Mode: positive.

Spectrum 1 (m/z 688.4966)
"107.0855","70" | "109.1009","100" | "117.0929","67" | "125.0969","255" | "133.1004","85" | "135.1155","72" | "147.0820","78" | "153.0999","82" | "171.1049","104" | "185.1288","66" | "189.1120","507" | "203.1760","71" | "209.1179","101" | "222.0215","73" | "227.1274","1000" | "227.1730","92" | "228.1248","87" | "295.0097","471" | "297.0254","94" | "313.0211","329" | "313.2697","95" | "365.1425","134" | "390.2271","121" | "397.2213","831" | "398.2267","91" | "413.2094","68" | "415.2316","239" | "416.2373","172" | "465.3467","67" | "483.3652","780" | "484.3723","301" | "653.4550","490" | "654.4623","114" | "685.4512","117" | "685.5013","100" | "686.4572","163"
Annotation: Tentative composition C37H70NO10+. It comes off at 574 s.
Annotated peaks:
107.0855 = C8H11+
109.1009 = C8H13+
133.1004 = C10H13+
135.1155 = C10H15+
189.1120 = C9H17O4+
227.1274 = C12H19O4+
365.1425 = C15H25O10+
415.2316 = C21H35O8+
416.2373 = C21H36O8+•
483.3652 = C28H51O6+

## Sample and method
Organism or sample type: Homo sapiens
Instrument: maXis
Study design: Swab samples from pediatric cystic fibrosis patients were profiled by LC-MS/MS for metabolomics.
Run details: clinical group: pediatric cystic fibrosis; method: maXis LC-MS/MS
Project: Pediatric CF samples
Keywords: Cystic fibrosis, pediatric
